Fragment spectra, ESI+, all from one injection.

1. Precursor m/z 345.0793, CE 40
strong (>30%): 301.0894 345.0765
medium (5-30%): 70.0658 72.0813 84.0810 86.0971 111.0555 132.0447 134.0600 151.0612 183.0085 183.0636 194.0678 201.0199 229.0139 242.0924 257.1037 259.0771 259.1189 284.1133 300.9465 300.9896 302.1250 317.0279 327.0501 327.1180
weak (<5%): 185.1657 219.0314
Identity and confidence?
Neutral losses: CO2 to 301.0894. Fragments with one fitting formula: 111.0555 C5H7N2O+, 86.0971 C5H12N+, 84.0810 C5H10N+, 72.0813 C4H10N+, 70.0658 C4H8N+. Often a marker: 70.0658 (proline immonium); isomers are possible. The spectrum may be mixed. RT = 4.8 min

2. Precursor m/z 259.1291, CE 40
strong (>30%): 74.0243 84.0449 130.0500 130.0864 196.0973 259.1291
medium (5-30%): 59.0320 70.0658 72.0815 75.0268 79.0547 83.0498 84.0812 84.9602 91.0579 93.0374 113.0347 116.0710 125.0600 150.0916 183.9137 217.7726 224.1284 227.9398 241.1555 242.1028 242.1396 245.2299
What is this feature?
Ion C11H19N2O5+, likely [M+H]+ of C11H18N2O5; structure open. Confidence 0.76. The spectrum may be mixed. RT = 4.8 min.
Fragment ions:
  70.0658 = C4H8N+
  72.0815 = C4H10N+
  74.0243 = C2H4NO2+
  79.0547 = C6H7+
  83.0498 = C5H7O+
  84.0449 = C4H6NO+
  84.0812 = C5H10N+
  113.0347 = C4H5N2O2+
  116.0710 = C5H10NO2+
  125.0600 = C7H9O2+
  130.0500 = C5H8NO3+
  130.0864 = C6H12NO2+
  150.0916 = C9H12NO+
  196.0973 = C10H14NO3+ (loss of CH5NO2)
  242.1028 = C11H16NO5+ (loss of NH3)
  259.1291 = C11H19N2O5+ precursor

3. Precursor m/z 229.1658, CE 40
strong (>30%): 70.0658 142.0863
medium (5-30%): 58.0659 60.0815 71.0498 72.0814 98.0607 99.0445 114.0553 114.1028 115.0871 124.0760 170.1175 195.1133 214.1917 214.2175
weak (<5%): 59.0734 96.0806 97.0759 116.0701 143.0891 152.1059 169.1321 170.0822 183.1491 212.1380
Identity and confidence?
Tentative formulas, best first: C10H21N4O2+ 0.94. If right, neutral C10H20N4O2, [M+H]+. If C10H21N4O2+: main product ions: 170.1175 C9H16NO2+, 142.0863 C7H12NO2+, 124.0760 C7H10NO+, 115.0871 C5H11N2O+, 114.1028 C5H12N3+, 114.0553 C5H8NO2+, 99.0445 C5H7O2+, 98.0607 C5H8NO+, 72.0814 C4H10N+, 71.0498 C4H7O+, 70.0658 C4H8N+, 60.0815 C3H10N+, 58.0659 C3H8N+. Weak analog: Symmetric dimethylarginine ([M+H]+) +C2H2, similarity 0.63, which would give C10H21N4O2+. The spectrum may be mixed. RT = 4.8 min

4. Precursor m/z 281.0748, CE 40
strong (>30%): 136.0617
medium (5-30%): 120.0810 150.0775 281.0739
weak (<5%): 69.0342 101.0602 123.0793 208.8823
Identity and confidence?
Reads as inorganic or metal-containing ion. A better scan would help confirm this. Confidence 0.78. RT = 4.8 min

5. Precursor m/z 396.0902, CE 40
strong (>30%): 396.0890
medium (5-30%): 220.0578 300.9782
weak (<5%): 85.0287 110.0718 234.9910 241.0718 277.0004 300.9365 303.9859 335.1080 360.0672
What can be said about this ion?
Composition C15H19NNaO10+; not identified further. Another ion of the same compound would help confirm this. RT = 4.8 min

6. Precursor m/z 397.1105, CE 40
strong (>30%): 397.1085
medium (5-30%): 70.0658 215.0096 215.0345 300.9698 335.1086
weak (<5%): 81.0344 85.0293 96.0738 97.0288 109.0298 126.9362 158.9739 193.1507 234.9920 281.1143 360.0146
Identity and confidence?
Fragments with one fitting formula: 97.0288 C5H5O2+, 85.0293 C4H5O2+, 81.0344 C5H5O+, 70.0658 C4H8N+. Often a marker: 70.0658 (proline immonium); isomers are possible. RT = 4.8 min

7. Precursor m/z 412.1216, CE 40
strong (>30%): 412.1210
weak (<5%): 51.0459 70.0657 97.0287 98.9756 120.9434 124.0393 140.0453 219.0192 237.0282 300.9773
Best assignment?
Composition C16H23NNaO10+; not identified further. Another ion of the same compound would help confirm this. RT = 4.8 min

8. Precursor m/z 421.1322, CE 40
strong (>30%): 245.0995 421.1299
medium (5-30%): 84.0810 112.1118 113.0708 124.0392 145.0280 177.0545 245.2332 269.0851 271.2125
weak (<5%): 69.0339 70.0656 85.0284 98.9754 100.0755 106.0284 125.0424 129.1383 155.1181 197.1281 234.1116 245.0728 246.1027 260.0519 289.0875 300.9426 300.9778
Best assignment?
Neutral losses: C6H8O6 to 245.0995. Fragments with one fitting formula: 129.1383 C7H17N2+, 113.0708 C5H9N2O+, 112.1118 C7H14N+, 85.0284 C4H5O2+, 84.0810 C5H10N+, 70.0656 C4H8N+, 69.0339 C4H5O+. RT = 4.8 min

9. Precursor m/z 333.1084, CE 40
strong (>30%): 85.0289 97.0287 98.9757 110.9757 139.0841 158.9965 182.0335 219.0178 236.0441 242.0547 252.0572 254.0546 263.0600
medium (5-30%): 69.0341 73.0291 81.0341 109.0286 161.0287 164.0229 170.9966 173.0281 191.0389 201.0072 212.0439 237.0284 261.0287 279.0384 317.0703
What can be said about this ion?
Fragments with one fitting formula: 109.0286 C6H5O2+, 97.0287 C5H5O2+, 85.0289 C4H5O2+, 81.0341 C5H5O+, 73.0291 C3H5O2+, 69.0341 C4H5O+. The spectrum may be mixed. RT = 4.8 min

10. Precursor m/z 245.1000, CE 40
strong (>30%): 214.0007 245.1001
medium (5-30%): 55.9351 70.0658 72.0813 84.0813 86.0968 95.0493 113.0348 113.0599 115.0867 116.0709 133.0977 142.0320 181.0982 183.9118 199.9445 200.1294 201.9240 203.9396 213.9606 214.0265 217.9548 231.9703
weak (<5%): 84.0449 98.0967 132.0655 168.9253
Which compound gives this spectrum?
Fragments with one fitting formula: 133.0977 C5H13N2O2+, 116.0709 C5H10NO2+, 115.0867 C5H11N2O+, 113.0348 C4H5N2O2+, 98.0967 C6H12N+, 95.0493 C6H7O+, 86.0968 C5H12N+, 84.0813 C5H10N+, 84.0449 C4H6NO+, 72.0813 C4H10N+, 70.0658 C4H8N+. Often a marker: 86.0968 (leucine or isoleucine immonium), 70.0658 (proline immonium); isomers are possible. The spectrum may be mixed. RT = 4.8 min

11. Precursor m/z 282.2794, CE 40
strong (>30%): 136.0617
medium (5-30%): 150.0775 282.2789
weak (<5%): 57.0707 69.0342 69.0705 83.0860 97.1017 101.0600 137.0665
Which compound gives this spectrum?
Ion formula probably C18H36NO+. Some main peaks are unassigned, so the spectrum may be mixed. The spectrum may be mixed. RT = 4.8 min

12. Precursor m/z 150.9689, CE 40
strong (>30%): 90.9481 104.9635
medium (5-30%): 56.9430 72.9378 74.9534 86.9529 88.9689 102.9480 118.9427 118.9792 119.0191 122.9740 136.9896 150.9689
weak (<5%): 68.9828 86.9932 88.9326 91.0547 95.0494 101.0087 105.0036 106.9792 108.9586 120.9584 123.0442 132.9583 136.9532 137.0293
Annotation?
Reads as inorganic or metal-containing ion. Confidence 0.80. The spectrum may be mixed. RT = 4.8 min

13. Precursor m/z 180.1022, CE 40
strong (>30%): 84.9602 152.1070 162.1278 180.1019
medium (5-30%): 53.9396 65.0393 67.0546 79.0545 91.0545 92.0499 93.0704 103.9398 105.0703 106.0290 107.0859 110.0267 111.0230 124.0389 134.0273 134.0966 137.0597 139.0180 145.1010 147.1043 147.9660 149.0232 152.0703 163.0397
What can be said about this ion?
Tentatively fusaric acid, CCCCc1ccc(C(=O)O)nc1 (C10H13NO2, [M+H]+). Confidence 0.65. The spectrum may be mixed. RT = 4.8 min.
Fragment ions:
  65.0393 = C5H5+
  67.0546 = C5H7+
  79.0545 = C6H7+
  91.0545 = C7H7+ (loss of C3H7NO2)
  92.0499 = C6H6N+ (loss of C4H8O2)
  93.0704 = C7H9+ (loss of C3H5NO2)
  105.0703 = C8H9+ (loss of C2H5NO2)
  106.0290 = C6H4NO+ (loss of C4H10O)
  107.0859 = C8H11+ (loss of C2H3NO2)
  124.0389 = C6H6NO2+ (loss of C4H8)
  134.0966 = C9H12N+ (loss of CH2O2)
  137.0597 = C8H9O2+ (loss of C2H5N)
  152.0703 = C8H10NO2+ (loss of C2H4)
  152.1070 = C9H14NO+ (loss of CO)
  180.1019 = C10H14NO2+ precursor
Structure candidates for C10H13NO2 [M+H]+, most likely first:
  fusaric acid, CCCCc1ccc(C(=O)O)nc1, p=65%
  not listed, p=35%

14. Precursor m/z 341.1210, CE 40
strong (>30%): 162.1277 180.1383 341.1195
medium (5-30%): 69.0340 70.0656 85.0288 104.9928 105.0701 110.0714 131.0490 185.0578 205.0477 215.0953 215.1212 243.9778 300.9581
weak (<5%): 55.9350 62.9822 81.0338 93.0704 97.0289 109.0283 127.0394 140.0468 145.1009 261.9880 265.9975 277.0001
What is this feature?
Fragments with one fitting formula: 162.1277 C11H16N+, 110.0714 C5H8N3+, 105.0701 C8H9+, 97.0289 C5H5O2+, 93.0704 C7H9+, 85.0288 C4H5O2+, 81.0338 C5H5O+, 70.0656 C4H8N+, 69.0340 C4H5O+. The spectrum may be mixed. RT = 4.8 min

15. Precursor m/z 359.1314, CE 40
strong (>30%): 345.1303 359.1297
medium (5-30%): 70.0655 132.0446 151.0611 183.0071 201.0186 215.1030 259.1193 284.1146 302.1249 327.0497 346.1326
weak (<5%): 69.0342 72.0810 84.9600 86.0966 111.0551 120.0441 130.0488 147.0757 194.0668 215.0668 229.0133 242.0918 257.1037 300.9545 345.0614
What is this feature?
Fragments with one fitting formula: 86.0966 C5H12N+, 72.0810 C4H10N+, 70.0655 C4H8N+. The spectrum may be mixed. RT = 4.9 min

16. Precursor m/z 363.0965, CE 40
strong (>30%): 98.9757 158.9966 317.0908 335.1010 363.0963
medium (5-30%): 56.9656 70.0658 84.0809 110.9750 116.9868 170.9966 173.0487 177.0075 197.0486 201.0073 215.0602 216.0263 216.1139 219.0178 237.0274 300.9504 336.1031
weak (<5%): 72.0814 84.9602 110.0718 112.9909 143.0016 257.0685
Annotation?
Neutral losses: CH2O2 to 317.0908. Fragments with one fitting formula: 84.0809 C5H10N+, 70.0658 C4H8N+. RT = 4.9 min

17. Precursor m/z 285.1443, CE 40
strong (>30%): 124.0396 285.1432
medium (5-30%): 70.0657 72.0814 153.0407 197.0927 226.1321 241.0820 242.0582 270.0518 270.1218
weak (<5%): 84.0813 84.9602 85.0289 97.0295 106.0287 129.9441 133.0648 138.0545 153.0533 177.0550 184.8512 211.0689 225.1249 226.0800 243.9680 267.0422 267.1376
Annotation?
Tentative formulas, best first: C13H21N2O5+ 0.85. If right, neutral C13H20N2O5, [M+H]+. If C13H21N2O5+: assigned ions: 241.0820 C10H13N2O5+, 225.1249 C11H17N2O3+, 197.0927 C9H13N2O3+, 177.0550 C10H9O3+, 138.0545 C7H8NO2+, 133.0648 C9H9O+, 124.0396 C6H6NO2+, 106.0287 C6H4NO+, 97.0295 C5H5O2+, 85.0289 C4H5O2+, 84.0813 C5H10N+, 72.0814 C4H10N+, 70.0657 C4H8N+. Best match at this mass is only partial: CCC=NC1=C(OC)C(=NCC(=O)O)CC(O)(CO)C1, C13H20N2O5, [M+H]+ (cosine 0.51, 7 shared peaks). RT = 4.9 min

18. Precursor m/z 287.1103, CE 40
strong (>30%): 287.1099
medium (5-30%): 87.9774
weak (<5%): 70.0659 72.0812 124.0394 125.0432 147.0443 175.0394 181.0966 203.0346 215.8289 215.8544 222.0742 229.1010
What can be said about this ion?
Ion formula probably C11H20NaO7+. Possibly formed in the source. Confidence 0.78. RT = 4.9 min

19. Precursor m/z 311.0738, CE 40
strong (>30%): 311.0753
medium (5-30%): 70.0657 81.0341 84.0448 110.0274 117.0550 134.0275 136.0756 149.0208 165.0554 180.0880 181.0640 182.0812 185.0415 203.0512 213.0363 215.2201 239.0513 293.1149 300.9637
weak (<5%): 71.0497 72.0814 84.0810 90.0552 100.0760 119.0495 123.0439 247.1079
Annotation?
Neutral losses: C6H10O5 to 149.0208. Fragments with one fitting formula: 117.0550 C5H9O3+, 100.0760 C5H10NO+, 90.0552 C3H8NO2+, 84.0810 C5H10N+, 84.0448 C4H6NO+, 81.0341 C5H5O+, 72.0814 C4H10N+, 71.0497 C4H7O+, 70.0657 C4H8N+. Often a marker: 84.0448 (glutamate or glutamine fragment), 70.0657 (proline immonium); isomers are possible. The spectrum may be mixed. RT = 4.9 min

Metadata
Sample origin: Triticum aestivum
Acquired on: Thermo Q Exactive HF-X Orbitrap
Method: positive polarity, C18
Strain: Zhoumai 22
Material: grain
Extract: 80% methanol
This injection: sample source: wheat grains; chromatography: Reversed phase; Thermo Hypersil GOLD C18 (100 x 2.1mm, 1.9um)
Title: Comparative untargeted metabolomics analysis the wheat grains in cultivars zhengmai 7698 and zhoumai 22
